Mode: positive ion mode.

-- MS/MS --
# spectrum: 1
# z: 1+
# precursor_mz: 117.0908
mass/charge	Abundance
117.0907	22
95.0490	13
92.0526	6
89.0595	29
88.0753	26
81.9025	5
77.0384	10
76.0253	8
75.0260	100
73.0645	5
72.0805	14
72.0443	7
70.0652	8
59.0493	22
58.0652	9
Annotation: Tentative composition C6H13O2+. Some main peaks are unassigned, so the spectrum may be mixed. RT 10.4 min.

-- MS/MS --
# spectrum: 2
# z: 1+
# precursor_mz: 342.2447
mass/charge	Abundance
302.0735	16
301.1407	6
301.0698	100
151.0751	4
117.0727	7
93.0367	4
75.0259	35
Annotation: Tentative composition C19H36NO2S+. This scan alone may not settle the call. Some main peaks are unassigned, so the spectrum may be mixed. RT 10.4 min.

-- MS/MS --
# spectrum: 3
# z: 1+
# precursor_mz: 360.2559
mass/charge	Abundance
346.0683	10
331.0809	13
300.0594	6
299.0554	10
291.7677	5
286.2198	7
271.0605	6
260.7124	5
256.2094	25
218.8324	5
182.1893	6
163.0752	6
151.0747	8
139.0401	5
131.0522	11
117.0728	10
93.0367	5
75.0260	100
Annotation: Tentative composition C19H38NO3S+. This ion alone may not settle the call. RT 10.4 min.
Assigned peaks: m/z 286.2198 C16H32NOS+ (loss of C3H6O2); m/z 256.2094 C15H30NS+; m/z 182.1893 C12H24N+; m/z 163.0752 C10H11O2+; m/z 151.0747 C9H11O2+; m/z 131.0522 C6H11OS+; m/z 117.0728 C6H13S+; m/z 93.0367 C3H9OS+; m/z 75.0260 C3H7S+

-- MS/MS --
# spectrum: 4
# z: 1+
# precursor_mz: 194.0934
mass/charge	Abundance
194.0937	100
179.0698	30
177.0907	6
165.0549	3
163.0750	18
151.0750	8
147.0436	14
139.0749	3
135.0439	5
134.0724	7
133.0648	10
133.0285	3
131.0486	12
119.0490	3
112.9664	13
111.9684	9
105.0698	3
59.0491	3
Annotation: Likely calcium adduct ion: CaC5H18N2O3+. RT 10.5 min.

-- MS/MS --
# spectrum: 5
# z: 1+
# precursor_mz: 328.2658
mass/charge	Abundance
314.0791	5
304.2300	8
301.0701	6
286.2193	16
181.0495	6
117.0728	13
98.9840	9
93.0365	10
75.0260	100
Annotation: Losses from the precursor: C3H6 to 286.2193. Tentative formulas, best first: C19H38NOS+, score 0.09. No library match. RT 10.5 min.

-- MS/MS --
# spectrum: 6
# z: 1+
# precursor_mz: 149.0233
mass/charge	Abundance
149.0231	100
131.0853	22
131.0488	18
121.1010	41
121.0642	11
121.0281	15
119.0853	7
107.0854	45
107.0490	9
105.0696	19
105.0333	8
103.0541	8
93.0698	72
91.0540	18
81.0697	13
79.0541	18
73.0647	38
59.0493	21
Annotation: The ion is C8H5O3+. May be an in-source fragment. Some main peaks are unassigned, so the spectrum may be mixed. RT 10.6 min.

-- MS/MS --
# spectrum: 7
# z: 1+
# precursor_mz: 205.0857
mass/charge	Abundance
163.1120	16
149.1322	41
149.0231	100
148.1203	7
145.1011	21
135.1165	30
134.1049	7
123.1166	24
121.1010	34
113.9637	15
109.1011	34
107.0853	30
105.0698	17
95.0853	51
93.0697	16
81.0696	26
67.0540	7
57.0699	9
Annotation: [M+H-H2O]+ of C12H14O4; best candidate, uncertain: Monobutyl phthalate, CCCCOC(=O)c1ccccc1C(=O)O. Class: Benzene and substituted derivatives. RT 10.6 min.
Structure candidates for C12H14O4 [M+H-H2O]+, most likely first: Monobutyl phthalate, CCCCOC(=O)c1ccccc1C(=O)O: 54%; something else: 46%
Assigned peaks: m/z 149.0231 C8H5O3+ (loss of C4H8); m/z 121.1010 C9H13+ (loss of C3O3); m/z 107.0853 C8H11+ (loss of C4H2O3); m/z 105.0698 C8H9+; m/z 93.0697 C7H9+; m/z 81.0696 C6H9+; m/z 67.0540 C5H7+; m/z 57.0699 C4H9+

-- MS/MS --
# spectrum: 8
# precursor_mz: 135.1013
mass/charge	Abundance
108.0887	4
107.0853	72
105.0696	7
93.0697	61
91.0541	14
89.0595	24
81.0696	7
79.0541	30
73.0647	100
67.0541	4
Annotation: [M+H]+ of C6H14O3, probably 2-(2-Ethoxyethoxy)ethanol, CCOCCOCCO. RT 10.6 min.

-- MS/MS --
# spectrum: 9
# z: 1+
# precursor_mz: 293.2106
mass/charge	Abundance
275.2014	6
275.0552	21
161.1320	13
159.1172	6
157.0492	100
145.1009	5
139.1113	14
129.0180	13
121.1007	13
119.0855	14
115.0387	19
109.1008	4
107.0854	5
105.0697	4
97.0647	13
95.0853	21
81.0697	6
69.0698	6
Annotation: The ion is C18H29O3+. This scan alone may not settle the call. Some main peaks are unassigned, so the spectrum may be mixed. RT 10.6 min.

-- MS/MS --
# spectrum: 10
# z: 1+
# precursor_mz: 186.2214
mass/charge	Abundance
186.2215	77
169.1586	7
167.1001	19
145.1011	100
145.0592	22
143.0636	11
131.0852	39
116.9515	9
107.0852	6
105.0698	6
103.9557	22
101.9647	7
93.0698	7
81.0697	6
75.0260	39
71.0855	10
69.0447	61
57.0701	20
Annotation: The ion is C12H28N+. Some main peaks are unassigned, so the spectrum may be mixed. RT 10.6 min.

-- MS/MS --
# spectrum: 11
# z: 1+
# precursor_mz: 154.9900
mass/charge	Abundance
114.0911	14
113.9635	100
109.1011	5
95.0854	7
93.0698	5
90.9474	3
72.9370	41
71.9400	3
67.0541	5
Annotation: Likely iron adduct ion: FeC4H7N2O+. RT 10.6 min.

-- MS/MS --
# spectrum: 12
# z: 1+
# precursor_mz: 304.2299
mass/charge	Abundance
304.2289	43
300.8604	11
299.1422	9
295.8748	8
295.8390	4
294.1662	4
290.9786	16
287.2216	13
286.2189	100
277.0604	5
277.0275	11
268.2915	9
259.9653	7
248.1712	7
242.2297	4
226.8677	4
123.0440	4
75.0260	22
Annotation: Losses from the precursor: H2O to 286.2189. Tentative formulas, best first: C16H34NO2S+, score 0.09. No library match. RT 10.7 min.

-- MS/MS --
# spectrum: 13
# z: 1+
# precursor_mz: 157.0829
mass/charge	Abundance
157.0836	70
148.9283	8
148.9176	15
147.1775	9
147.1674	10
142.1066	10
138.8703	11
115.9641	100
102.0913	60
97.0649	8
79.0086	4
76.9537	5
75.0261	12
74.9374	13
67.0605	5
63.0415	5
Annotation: No confident formula. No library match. RT 10.7 min.

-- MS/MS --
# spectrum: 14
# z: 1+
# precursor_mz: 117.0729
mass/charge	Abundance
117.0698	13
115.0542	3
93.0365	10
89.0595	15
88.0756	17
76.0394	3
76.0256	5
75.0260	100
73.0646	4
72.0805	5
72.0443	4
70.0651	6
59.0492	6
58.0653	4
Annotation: Losses from the precursor: C3H6 to 75.0260. No confident formula. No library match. RT 10.7 min.

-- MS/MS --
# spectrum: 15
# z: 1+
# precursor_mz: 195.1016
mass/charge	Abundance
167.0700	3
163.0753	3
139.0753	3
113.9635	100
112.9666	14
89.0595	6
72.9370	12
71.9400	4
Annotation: Likely formula C11H14O3 ([M+H]+, ion C11H15O3+). Some main peaks are unassigned, so the spectrum may be mixed. RT 10.7 min.

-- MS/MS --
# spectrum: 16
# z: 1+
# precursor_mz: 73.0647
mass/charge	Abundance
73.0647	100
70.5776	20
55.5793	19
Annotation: The ion is C4H9O+. This scan alone may not settle the call. RT 10.7 min.

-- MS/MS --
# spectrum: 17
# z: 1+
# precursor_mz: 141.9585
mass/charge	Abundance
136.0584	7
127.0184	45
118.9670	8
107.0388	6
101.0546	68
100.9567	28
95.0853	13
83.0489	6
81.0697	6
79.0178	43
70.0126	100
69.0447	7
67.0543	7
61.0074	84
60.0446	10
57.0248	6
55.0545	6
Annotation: No confident formula. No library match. RT 10.7 min.

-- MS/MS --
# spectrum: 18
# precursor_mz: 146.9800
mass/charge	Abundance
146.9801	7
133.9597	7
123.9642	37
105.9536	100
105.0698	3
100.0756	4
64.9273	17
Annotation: Likely inorganic or metal-containing ion. RT 10.7 min.

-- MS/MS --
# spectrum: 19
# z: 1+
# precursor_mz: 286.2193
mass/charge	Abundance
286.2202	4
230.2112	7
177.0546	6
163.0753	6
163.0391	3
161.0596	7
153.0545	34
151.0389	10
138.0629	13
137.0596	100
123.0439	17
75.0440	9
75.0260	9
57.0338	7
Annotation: By mass alone: 75.0440 C3H7O2+, 57.0338 C3H5O+. No confident formula. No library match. RT 10.8 min.

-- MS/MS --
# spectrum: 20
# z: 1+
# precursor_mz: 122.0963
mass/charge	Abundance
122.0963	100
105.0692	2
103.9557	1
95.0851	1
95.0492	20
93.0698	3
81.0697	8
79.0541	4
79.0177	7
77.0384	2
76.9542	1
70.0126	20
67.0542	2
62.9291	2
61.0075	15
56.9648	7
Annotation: Tentative composition C8H12N+. This spectrum alone may not be enough to confirm it. RT 10.8 min.

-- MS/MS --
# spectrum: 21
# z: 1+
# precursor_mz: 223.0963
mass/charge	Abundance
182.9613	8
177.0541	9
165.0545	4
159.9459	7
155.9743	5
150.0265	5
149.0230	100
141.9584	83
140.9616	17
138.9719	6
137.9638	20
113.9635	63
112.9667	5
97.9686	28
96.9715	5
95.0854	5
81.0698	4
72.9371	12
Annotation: [M+H]+ of C12H14O4; best candidate, uncertain: Diethyl phthalate, CCOC(=O)c1ccccc1C(=O)OCC. Some main peaks are unassigned, so the spectrum may be mixed. RT 10.8 min.

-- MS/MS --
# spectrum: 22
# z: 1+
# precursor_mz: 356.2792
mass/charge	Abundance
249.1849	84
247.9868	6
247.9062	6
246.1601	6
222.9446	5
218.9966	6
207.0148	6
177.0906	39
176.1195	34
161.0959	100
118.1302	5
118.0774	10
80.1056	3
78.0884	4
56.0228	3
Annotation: Likely formula C20H34O4 ([M+NH4]+, ion C20H38NO4+). This scan alone may not settle the call. RT 10.8 min.
Assigned peaks: m/z 177.0906 C11H13O2+; m/z 176.1195 C12H16O+•; m/z 161.0959 C11H13O+

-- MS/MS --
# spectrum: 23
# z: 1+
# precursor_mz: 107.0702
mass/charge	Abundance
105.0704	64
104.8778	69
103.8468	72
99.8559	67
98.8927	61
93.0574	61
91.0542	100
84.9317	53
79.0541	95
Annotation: Likely formula C4H10O3 ([M+H]+, ion C4H11O3+). Some main peaks are unassigned, so the spectrum may be mixed. RT 10.8 min.

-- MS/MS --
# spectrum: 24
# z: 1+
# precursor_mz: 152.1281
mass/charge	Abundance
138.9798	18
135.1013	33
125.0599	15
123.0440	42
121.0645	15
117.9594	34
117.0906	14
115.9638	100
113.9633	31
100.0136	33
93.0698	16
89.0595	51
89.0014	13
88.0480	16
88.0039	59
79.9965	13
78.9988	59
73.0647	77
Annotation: The ion is C6H18NO3+. Some main peaks are unassigned, so the spectrum may be mixed. RT 10.8 min.

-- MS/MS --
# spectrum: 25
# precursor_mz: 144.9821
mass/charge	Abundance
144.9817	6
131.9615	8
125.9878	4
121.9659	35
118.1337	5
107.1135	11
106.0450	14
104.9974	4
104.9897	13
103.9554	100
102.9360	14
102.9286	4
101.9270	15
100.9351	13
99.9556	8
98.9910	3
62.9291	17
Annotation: Likely inorganic or metal-containing ion. RT 10.8 min.

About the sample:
Listed for the study as a whole: Aspergillaceae sp., Meruliaceae sp.
Instrument: Q Exactive Plus
Study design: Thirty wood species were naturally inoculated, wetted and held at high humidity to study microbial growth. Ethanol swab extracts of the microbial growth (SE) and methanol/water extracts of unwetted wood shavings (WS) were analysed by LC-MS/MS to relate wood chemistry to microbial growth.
Preparation in this study: Swabs extracted in ethanol, dried and reconstituted in 5% acetonitrile/water with 0.1% formic acid; wood shavings (20 mg) extracted in 50/50 methanol/water overnight; reversed-phase LC-MS/MS on Q Exactive Plus.
Material: unwetted wood shavings
Extract: 50/50 methanol/water
Title: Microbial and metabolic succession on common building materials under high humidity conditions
